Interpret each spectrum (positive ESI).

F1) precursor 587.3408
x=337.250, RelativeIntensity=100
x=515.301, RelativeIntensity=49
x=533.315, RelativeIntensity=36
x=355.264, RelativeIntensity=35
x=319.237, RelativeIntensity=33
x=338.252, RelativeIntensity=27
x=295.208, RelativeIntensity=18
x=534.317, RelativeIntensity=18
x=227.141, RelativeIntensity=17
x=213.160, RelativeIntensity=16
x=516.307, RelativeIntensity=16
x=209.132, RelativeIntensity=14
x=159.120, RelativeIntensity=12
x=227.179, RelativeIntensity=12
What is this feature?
Best ion formula, uncertain: C30H51O11+. RT 4.4 min.

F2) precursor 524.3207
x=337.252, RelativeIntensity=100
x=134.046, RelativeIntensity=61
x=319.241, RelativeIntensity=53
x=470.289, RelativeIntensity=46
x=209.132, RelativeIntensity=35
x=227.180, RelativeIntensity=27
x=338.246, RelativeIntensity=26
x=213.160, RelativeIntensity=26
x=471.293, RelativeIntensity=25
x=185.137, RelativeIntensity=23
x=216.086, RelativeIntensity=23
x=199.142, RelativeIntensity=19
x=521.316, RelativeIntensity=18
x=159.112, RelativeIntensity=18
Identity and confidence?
Composition C28H46NO8+; not identified further. RT 4.5 min.

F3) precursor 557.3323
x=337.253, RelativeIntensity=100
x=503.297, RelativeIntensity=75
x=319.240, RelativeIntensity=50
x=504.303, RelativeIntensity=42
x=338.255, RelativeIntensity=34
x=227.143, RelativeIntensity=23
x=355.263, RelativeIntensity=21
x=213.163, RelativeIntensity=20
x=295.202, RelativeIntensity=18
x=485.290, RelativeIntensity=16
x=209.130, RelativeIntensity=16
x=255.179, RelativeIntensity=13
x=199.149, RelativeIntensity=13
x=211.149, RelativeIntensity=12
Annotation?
Best ion formula, uncertain: C29H50NO7S+. What was isolated is the M+1 isotope of that ion. RT 4.6 min.

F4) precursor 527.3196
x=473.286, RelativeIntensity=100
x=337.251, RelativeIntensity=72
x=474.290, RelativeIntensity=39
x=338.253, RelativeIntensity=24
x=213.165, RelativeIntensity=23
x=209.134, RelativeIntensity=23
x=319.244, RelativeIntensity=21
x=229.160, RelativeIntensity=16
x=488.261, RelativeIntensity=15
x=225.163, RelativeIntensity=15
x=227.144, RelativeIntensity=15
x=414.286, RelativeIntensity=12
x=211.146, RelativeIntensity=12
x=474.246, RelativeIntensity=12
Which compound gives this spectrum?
Losses from the precursor: 3 H2O to 473.286. RT 4.7 min.

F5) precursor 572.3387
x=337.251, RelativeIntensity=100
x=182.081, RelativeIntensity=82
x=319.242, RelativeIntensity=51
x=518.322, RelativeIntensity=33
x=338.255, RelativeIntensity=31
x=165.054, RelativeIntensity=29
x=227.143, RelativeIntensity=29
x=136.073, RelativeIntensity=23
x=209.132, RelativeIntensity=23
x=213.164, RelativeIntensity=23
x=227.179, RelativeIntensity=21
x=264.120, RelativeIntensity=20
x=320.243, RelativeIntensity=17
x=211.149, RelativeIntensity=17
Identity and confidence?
Best ion formula, uncertain: C29H50NO10+. This ion alone may not settle the call. RT 4.8 min.
Peaks: m/z 227.179 C17H23+; m/z 227.143 C16H19O+; m/z 213.164 C16H21+; m/z 211.149 C16H19+; m/z 209.132 C16H17+; m/z 182.081 C9H12NO3+; m/z 165.054 C9H9O3+

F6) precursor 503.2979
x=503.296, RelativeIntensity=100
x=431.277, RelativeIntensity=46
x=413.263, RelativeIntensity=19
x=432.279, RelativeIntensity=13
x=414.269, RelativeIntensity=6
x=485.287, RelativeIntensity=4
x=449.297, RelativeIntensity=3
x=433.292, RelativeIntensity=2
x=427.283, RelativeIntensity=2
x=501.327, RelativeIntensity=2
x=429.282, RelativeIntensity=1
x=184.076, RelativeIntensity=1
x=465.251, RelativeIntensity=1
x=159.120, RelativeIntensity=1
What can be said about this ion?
Ranked ion formulas (unconfirmed): C24H43N2O9+ 0.17. RT 5.3 min.

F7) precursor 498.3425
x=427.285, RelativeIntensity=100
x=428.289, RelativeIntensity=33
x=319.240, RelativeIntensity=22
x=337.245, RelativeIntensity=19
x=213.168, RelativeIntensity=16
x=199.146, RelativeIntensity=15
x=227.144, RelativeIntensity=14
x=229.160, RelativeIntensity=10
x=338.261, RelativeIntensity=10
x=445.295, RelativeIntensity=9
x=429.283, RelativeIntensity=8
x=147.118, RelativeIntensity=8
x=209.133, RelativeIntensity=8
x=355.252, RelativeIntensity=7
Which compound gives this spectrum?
Ion C27H48NO7+, likely [M+NH4]+ of C27H44O7; structure open. Likely class: Steroids and steroid derivatives. RT 5.3 min.
Peaks: m/z 445.295 C27H41O5+; m/z 429.283 C23H41O7+; m/z 427.285 C27H39O4+; m/z 319.240 C24H31+; m/z 229.160 C16H21O+; m/z 227.144 C16H19O+; m/z 209.133 C16H17+; m/z 199.146 C15H19+; m/z 147.118 C11H15+
Candidates for C27H44O7 [M+NH4]+, with the chance of each: COC(=O)COC(=O)CCC(C)C1CCC2C3C(O)CC4CC(O)CCC4(C)C3CC(O)C12C, p=0.34; CC(OC(=O)CCC(C)C1CCC2C3C(O)CC4CC(O)CCC4(C)C3CC(O)C12C)C(=O)O (in silico), p=0.04; CCOC(=O)OC(=O)CCC(C)C1CCC2C3C(O)CC4CC(O)CCC4(C)C3CC(O)C12C, p=0.04; none of these, p=0.58

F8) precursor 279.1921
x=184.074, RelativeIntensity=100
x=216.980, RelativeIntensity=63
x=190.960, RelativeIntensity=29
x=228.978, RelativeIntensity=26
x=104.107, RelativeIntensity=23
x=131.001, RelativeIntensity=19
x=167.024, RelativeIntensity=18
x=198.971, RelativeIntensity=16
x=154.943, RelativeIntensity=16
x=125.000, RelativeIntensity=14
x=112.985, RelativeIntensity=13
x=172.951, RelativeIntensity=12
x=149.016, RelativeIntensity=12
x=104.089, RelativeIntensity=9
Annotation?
By mass alone: 104.107 C5H14NO+. Commonly read as 104.107 (choline), though other structures fit. RT 6.0 min.

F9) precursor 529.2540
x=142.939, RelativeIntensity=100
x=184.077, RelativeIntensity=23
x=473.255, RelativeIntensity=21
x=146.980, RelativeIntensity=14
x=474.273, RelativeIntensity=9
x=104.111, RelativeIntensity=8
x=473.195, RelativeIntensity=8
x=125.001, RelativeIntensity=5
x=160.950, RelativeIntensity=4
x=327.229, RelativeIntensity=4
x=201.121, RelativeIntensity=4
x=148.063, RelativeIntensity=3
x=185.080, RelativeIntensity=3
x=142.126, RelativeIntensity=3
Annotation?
Best ion formula, uncertain: C24H43NaO9P+. This ion alone may not settle the call. Much of the strong signal is not assigned to this ion. RT 6.1 min.

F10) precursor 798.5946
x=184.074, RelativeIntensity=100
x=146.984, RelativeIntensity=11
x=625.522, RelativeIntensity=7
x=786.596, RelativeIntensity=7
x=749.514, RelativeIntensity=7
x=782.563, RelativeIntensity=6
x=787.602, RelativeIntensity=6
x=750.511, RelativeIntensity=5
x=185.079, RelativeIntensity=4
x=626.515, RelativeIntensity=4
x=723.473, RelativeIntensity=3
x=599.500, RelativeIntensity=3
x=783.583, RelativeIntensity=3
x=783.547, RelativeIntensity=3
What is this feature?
Ion C45H85NO8P+, likely [M+H]+ of C45H84NO8P; structure open. Likely class: Glycerophospholipids. RT 7.0 min.
Peaks: m/z 782.563 C44H81NO8P+; m/z 625.522 C34H74O7P+; m/z 146.984 C4H4O4P+

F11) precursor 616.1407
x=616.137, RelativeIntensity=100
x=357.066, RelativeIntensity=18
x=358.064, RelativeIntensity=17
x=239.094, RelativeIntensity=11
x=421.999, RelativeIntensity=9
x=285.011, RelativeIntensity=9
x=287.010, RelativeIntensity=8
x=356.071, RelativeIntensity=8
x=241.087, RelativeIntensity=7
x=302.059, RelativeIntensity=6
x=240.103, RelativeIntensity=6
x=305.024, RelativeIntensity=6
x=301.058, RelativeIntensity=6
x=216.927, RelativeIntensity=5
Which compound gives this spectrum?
Ranked ion formulas (unconfirmed): C27H31KNO13+ 0.11. RT 9.8 min.

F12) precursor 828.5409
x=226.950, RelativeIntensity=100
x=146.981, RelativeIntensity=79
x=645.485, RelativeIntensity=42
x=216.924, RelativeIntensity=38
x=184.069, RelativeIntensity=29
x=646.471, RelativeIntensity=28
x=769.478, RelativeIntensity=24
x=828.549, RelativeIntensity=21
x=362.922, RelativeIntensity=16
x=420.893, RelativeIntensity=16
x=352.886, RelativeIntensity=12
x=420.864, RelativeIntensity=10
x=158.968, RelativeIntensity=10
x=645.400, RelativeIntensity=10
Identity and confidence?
Best ion formula, uncertain: C46H80NNaO8P+. This scan alone may not settle the call. RT 10.1 min.
Peaks: m/z 828.549 C46H80NNaO8P+ precursor; m/z 769.478 C43H71NaO8P+; m/z 146.981 C2H5NaO4P+

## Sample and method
Source given for the study: animalia
Mass spectrometer: maXis
Preparation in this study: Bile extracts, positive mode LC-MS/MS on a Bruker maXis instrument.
Method: positive mode LC-MS/MS, maXis
Material: bile
Data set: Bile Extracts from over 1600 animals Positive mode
